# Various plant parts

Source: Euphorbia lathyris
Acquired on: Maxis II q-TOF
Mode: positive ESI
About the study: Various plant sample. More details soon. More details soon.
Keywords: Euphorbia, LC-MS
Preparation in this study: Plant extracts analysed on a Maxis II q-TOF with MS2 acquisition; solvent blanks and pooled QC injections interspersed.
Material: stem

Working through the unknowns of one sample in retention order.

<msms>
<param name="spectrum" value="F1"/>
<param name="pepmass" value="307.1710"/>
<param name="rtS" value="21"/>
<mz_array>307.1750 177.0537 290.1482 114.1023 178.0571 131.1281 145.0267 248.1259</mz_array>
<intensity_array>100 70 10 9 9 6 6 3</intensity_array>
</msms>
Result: Low-mass fragments fit 131.1281 C5H15N4+. Tentative formulas, best first: C13H24N4NaO3+ (score 0.09, explains 97%).

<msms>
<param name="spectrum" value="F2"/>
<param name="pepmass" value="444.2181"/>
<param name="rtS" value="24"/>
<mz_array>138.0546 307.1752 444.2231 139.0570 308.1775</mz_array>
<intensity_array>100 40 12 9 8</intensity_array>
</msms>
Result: Tentative formulas, best first: C25H34NO4S+ (score 0.10, explains 100%).

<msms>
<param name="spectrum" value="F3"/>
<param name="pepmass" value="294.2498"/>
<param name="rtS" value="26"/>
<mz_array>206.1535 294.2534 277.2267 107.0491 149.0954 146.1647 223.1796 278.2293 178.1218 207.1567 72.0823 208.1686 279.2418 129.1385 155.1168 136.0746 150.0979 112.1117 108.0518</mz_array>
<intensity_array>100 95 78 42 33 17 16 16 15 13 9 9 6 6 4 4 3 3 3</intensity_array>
<ann>"C13H20NO+ (loss of C4H12N2)" "precursor" "C17H29N2O+ (loss of NH3)" "C7H7O+ (loss of C10H25N3)" "C10H13O+ (loss of C7H19N3)" "C7H20N3+ (loss of C10H12O)" "C13H23N2O+ (loss of C4H9N)" "" "C11H16NO+ (loss of C6H16N2)" "" "C4H10N+" "C13H22NO+ (loss of C4H10N2)" "" "C7H17N2+ (loss of C10H15NO)" "" "" "" "" ""</ann>
</msms>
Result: Ion C17H32N3O+, likely [M+H]+ of C17H31N3O; structure open.

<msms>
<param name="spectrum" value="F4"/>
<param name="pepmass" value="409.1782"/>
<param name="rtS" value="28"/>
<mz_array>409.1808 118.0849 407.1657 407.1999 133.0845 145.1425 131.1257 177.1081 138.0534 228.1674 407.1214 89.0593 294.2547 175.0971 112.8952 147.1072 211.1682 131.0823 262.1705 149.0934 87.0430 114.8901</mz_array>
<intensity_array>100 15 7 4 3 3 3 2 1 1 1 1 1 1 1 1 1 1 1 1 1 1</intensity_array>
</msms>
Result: Low-mass fragments fit 118.0849 C5H12NO2+, 89.0593 C4H9O2+.

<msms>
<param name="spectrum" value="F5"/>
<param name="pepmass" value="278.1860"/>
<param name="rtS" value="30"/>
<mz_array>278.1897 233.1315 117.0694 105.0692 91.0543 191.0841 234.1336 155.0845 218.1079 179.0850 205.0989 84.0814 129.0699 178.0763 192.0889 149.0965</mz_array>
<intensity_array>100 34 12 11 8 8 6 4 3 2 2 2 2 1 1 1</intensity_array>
<ann>"precursor" "C18H17+ (loss of C2H7N)" "C9H9+ (loss of C11H15N)" "C8H9+ (loss of C12H15N)" "C7H7+ (loss of C13H17N)" "C15H11+ (loss of C5H13N)" "" "C12H11+ (loss of C8H13N)" "" "C14H11+ (loss of C6H13N)" "C16H13+ (loss of C4H11N)" "C5H10N+ (loss of C15H14)" "C10H9+ (loss of C10H15N)" "" "" ""</ann>
</msms>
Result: Ion formula probably C20H24N+.

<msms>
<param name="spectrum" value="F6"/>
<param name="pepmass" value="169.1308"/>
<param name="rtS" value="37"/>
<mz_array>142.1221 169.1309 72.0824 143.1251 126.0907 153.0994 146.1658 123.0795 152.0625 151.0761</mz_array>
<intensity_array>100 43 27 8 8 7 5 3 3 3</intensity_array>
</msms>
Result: Low-mass fragments fit 72.0824 C4H10N+.

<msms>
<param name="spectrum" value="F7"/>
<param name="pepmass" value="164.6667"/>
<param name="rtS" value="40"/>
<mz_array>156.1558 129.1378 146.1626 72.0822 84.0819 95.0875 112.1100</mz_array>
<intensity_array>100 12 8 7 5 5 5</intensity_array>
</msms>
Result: Unassigned.

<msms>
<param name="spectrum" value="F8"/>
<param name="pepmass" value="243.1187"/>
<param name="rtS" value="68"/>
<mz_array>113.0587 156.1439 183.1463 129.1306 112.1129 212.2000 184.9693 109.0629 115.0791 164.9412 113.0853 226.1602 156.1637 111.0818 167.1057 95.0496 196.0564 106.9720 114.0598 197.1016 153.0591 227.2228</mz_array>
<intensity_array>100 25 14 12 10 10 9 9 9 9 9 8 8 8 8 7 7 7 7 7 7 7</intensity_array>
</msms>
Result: Low-mass fragments fit 112.1129 C7H14N+, 111.0818 C7H11O+.
